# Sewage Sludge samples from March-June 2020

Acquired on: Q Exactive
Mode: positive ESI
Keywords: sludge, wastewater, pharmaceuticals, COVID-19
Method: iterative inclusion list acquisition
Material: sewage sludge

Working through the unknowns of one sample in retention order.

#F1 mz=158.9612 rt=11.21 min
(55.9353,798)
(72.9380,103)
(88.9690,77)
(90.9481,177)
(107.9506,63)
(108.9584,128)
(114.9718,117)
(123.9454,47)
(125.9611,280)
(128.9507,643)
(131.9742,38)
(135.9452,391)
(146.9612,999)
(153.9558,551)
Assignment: Likely inorganic or metal-containing ion.

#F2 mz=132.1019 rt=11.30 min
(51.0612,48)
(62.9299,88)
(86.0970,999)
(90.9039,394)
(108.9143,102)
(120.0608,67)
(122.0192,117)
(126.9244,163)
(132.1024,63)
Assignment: [M+H]+ of C6H13NO2; a weak lead is Leucine, CC(C)CC(N)C(=O)O or something close to it. Likely class: Carboxylic acids and derivatives.
Possible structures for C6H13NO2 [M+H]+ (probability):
0.56 Leucine, CC(C)CC(N)C(=O)O
0.10 Isoleucine, CCC(C)C(N)C(=O)O
0.34 something else
Peak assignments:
132.1024 C6H14NO2+ precursor
86.0970 C5H12N+

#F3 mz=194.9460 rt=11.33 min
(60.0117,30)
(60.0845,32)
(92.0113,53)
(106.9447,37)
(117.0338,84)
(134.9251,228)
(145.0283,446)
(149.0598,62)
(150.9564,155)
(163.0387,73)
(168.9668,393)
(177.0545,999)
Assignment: Losses from the precursor: CO2 to 150.9564, C2H4O2 to 134.9251. No formula scored well. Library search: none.

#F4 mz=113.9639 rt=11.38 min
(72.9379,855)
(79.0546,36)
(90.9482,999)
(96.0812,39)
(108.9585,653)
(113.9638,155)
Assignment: Likely iron adduct ion: FeC2H4NO+.

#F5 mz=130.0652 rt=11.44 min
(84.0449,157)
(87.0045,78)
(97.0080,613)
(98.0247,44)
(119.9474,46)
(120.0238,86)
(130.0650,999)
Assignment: Composition C9H8N+; not identified further. This scan alone may not settle the call.

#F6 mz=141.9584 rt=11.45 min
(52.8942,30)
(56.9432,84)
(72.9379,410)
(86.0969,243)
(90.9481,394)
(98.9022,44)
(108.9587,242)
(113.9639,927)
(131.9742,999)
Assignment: Likely inorganic or metal-containing ion.

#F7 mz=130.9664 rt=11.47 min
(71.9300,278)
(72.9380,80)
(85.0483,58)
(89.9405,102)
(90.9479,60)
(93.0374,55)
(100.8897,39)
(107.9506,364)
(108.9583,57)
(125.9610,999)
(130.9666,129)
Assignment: Likely inorganic or metal-containing ion.

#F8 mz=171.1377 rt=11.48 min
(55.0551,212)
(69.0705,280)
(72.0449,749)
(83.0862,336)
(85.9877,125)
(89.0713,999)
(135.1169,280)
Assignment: Likely formula C10H18O2 ([M+H]+, ion C10H19O2+).

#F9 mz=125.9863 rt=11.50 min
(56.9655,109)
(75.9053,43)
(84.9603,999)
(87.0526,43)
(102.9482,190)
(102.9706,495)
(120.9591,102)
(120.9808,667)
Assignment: Likely inorganic or metal-containing ion.

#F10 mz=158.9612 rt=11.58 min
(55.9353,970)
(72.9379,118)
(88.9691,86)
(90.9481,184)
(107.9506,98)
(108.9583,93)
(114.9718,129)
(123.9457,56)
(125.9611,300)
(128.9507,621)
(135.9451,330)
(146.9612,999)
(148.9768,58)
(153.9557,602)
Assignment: Likely inorganic or metal-containing ion.

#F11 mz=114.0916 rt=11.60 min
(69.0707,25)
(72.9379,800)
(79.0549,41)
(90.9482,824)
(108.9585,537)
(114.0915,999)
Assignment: Best ion formula, uncertain: C6H12NO+. Much of the strong signal is not assigned to this ion.

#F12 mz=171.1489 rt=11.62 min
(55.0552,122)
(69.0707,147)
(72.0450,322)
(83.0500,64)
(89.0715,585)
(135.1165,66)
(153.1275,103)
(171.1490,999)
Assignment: [M+H]+ of C9H18N2O; best candidate, uncertain: 3-Cyclohexyl-1,1-dimethylurea, CN(C)C(=O)NC1CCCCC1.
Possible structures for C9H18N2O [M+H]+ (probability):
0.60 3-Cyclohexyl-1,1-dimethylurea, CN(C)C(=O)NC1CCCCC1
0.40 something else
Peak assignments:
171.1490 C9H19N2O+ precursor
89.0715 C3H9N2O+
83.0500 C5H7O+
72.0450 C3H6NO+
69.0707 C5H9+
55.0552 C4H7+

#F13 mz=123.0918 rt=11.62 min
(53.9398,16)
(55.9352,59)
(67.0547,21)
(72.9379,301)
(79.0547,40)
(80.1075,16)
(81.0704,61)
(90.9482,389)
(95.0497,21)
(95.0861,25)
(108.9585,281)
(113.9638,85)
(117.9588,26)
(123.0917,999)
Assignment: Best ion formula, uncertain: C7H11N2+. This spectrum alone may not be enough to confirm it.

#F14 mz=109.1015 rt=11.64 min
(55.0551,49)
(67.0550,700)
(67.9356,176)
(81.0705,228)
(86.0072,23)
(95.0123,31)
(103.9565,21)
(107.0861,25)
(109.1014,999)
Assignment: Losses from the precursor: C2H4 to 81.0705, C3H6 to 67.0550. Fragments with one fitting formula: 81.0705 C6H9+. No formula scored well. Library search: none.

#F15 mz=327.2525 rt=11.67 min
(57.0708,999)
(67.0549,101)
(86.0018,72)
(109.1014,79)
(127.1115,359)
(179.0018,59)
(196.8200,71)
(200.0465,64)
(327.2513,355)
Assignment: Best ion formula, uncertain: C19H35O4+.
Peak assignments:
327.2513 C19H35O4+ precursor
127.1115 C8H15O+
109.1014 C8H13+
67.0549 C5H7+
57.0708 C4H9+

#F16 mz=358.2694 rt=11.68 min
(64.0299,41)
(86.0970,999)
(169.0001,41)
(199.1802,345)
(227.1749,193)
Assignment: Likely formula C18H35N3O4 ([M+H]+, ion C18H36N3O4+).
Possible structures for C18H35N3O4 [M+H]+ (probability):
0.15 Leu-leu-leu, CC(C)CC(N)C(=O)NC(CC(C)C)C(=O)NC(CC(C)C)C(=O)O
0.04 Ile-Ile-Ile, CCC(C)C(N)C(=O)NC(C(=O)NC(C(=O)O)C(C)CC)C(C)CC
0.81 something else
Peak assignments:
199.1802 C11H23N2O+
86.0970 C5H12N+

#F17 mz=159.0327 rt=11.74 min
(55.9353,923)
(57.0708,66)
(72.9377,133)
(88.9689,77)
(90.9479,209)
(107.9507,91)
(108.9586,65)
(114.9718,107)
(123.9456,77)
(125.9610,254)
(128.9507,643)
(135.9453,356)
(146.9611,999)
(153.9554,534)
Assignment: Likely inorganic or metal-containing ion.

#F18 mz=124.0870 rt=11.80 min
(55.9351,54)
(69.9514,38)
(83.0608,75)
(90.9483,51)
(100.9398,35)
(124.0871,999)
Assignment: Best ion formula, uncertain: C6H10N3+. This scan alone may not settle the call.

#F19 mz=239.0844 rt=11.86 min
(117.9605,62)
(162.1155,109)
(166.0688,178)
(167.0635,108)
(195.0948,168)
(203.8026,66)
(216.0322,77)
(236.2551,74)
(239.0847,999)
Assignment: Composition C11H15N2O2S+; not identified further. This scan alone may not settle the call.
Peak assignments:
239.0847 C11H15N2O2S+ precursor
195.0948 C10H15N2S+
167.0635 C8H11N2S+
166.0688 C9H12NS+
162.1155 C10H14N2+•

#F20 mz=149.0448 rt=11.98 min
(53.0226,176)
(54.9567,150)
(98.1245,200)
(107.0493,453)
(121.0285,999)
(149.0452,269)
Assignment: Best ion formula, uncertain: C6H13S2+. This scan alone may not settle the call.

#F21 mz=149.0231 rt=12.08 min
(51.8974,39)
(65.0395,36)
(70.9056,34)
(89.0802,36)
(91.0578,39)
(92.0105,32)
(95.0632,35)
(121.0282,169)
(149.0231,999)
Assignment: Composition C8H5O3+; not identified further.

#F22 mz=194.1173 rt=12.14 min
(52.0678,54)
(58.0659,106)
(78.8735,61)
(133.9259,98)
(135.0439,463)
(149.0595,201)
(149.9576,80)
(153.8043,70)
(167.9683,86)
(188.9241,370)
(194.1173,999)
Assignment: Composition C11H16NO2+; not identified further.

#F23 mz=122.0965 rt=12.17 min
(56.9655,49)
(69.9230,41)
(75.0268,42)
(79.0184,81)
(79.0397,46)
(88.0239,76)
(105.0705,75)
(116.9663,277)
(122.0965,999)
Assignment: Best ion formula, uncertain: C8H12N+. This scan alone may not settle the call.

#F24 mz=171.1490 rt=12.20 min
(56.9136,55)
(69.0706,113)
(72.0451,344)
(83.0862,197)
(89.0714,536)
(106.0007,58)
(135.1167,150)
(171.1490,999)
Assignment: [M+H]+ of C9H18N2O; best candidate, uncertain: 3-Cyclohexyl-1,1-dimethylurea, CN(C)C(=O)NC1CCCCC1.
Possible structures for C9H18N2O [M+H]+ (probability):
0.60 3-Cyclohexyl-1,1-dimethylurea, CN(C)C(=O)NC1CCCCC1
0.40 something else
Peak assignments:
171.1490 C9H19N2O+ precursor
89.0714 C3H9N2O+
83.0862 C6H11+
72.0451 C3H6NO+
69.0706 C5H9+

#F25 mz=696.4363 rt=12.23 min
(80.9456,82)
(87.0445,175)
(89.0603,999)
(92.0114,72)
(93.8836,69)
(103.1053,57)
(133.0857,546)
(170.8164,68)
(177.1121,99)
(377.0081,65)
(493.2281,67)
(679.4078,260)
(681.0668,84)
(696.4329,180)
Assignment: [M+NH4]+ of C30H62O16, probably HO-PEG15-OH, OCCOCCOCCOCCOCCOCCOCCOCCOCCOCCOCCOCCOCCOCCOCCO. Likely class: Organooxygen compounds.
Possible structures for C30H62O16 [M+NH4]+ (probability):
0.85 HO-PEG15-OH, OCCOCCOCCOCCOCCOCCOCCOCCOCCOCCOCCOCCOCCOCCOCCO
0.15 something else
Peak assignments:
696.4329 C30H66NO16+ precursor
177.1121 C8H17O4+
133.0857 C6H13O3+
89.0603 C4H9O2+
87.0445 C4H7O2+

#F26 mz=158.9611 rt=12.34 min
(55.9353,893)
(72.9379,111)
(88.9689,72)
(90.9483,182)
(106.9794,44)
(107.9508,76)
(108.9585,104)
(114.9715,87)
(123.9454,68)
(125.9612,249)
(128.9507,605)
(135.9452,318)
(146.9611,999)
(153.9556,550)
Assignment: Likely inorganic or metal-containing ion.

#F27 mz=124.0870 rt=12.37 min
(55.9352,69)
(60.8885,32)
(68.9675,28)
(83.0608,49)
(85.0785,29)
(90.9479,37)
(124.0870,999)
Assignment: Likely inorganic or metal-containing ion. This scan alone may not settle the call.

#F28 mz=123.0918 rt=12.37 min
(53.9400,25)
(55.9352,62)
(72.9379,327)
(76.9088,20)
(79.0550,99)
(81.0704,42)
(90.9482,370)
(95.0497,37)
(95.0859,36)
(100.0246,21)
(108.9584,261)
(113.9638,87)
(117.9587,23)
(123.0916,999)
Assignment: Best ion formula, uncertain: C7H11N2+. This spectrum alone may not be enough to confirm it.

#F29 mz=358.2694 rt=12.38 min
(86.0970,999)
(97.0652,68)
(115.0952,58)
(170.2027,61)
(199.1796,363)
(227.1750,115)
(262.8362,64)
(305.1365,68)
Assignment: Likely formula C18H35N3O4 ([M+H]+, ion C18H36N3O4+).
Possible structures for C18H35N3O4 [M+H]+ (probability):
0.15 Leu-leu-leu, CC(C)CC(N)C(=O)NC(CC(C)C)C(=O)NC(CC(C)C)C(=O)O
0.04 Ile-Ile-Ile, CCC(C)C(N)C(=O)NC(C(=O)NC(C(=O)O)C(C)CC)C(C)CC
0.81 something else
Peak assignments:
97.0652 C6H9O+
86.0970 C5H12N+
